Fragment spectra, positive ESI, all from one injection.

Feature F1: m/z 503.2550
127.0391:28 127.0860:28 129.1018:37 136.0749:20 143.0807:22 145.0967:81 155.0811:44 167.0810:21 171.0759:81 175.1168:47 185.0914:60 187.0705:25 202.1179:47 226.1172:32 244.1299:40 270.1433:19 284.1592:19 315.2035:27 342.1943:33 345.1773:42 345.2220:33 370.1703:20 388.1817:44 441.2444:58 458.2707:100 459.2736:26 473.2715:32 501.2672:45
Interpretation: Small ions: 145.0967 C6H13N2O2+, 143.0807 C6H11N2O2+, 127.0391 C6H7O3+. No formula scored well. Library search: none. Elutes at 225 s.

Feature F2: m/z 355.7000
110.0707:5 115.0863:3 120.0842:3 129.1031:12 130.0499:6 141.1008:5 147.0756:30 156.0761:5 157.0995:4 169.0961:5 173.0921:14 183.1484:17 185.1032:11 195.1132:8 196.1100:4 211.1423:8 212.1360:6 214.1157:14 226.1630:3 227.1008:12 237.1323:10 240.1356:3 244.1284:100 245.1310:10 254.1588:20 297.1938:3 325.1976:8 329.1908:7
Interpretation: Small ions: 147.0756 C5H11N2O3+, 130.0499 C5H8NO3+. No formula scored well. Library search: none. Elutes at 149 s.

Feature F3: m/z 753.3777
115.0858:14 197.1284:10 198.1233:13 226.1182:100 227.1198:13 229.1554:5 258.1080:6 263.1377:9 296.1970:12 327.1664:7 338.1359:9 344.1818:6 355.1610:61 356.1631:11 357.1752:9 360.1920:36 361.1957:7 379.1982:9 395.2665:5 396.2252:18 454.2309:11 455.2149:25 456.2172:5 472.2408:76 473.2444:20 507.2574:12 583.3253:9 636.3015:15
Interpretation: Likely formula C33H52N8O12 ([M+H]+, ion C33H53N8O12+). Estimated probability 0.78. Elutes at 302 s.
Fragment ions: 115.0858 C5H11N2O+ | 197.1284 C10H17N2O2+ | 198.1233 C9H16N3O2+ | 226.1182 C10H16N3O3+ | 263.1377 C14H19N2O3+ | 296.1970 C15H26N3O3+

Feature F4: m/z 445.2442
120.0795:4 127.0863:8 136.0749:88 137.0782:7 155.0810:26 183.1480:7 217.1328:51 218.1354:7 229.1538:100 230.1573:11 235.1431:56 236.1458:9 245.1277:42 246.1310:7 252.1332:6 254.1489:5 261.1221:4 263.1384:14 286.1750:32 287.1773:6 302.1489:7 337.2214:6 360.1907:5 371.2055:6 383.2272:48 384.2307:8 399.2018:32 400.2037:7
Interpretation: Losses from the precursor: C2H6O to 399.2018. Tentative formulas, best first: C23H33N4O5+ (score 0.10, explains 91%). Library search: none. Elutes at 304 s.

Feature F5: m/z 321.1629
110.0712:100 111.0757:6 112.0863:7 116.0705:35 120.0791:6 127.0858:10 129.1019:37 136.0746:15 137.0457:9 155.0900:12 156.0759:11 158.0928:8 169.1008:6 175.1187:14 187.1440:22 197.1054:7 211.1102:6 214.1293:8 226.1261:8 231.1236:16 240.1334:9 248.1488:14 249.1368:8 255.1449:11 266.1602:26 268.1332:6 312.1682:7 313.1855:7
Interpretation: Small ions: 169.1008 C13H13+, 156.0759 C6H10N3O2+, 116.0705 C5H10NO2+, 112.0863 C5H10N3+. No formula scored well. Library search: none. Elutes at 96 s.

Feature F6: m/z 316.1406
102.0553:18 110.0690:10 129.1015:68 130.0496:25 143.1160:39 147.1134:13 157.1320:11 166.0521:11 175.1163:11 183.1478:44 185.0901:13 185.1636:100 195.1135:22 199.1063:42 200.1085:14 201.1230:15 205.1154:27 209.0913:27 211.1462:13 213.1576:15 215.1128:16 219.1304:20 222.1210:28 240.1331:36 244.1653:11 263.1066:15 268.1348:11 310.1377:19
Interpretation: Small ions: 130.0496 C5H8NO3+, 102.0553 C4H8NO2+. Tentative formulas, best first: C13H23N3O4P+ (score 0.09, explains 58%). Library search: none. Elutes at 113 s.

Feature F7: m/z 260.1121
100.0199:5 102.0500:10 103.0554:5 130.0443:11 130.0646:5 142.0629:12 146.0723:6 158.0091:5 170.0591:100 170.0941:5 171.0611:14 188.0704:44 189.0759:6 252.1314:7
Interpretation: Tentative formulas, best first: C11H18NO6+ (score 0.56, explains 60%). If right, neutral C11H17NO6, [M+H]+. Under C11H18NO6+: peaks explained: 188.0704 C11H10NO2+, 170.0591 C11H8NO+, 130.0646 C9H8N+. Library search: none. Elutes at 460 s.

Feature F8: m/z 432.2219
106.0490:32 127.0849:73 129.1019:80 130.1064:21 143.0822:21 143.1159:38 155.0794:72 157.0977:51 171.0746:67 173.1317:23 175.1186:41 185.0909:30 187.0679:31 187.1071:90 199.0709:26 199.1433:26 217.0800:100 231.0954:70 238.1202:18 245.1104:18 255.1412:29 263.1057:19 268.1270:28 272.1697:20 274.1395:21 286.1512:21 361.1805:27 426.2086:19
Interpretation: Small ions: 173.1317 C13H17+, 106.0490 C3H8NO3+. No formula scored well. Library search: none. Elutes at 138 s.

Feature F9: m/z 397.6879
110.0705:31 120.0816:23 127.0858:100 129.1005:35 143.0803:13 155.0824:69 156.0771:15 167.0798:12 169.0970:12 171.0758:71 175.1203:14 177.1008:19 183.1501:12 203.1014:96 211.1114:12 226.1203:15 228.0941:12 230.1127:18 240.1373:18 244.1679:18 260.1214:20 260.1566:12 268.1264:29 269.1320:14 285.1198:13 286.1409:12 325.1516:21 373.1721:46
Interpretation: Small ions: 143.0803 C6H11N2O2+, 110.0705 C5H8N3+. Commonly read as 110.0705 (histidine immonium), though other structures fit. No formula scored well. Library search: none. Elutes at 198 s.

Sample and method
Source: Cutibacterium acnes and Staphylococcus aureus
MS platform: maXis
Material: culture supernatant XAD16 extract
Strain: KPA171202 and JE2
Medium: BHI liquid medium
Method: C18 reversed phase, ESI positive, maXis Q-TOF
Treatment: coculture
Setting: anaerobic culture
Study: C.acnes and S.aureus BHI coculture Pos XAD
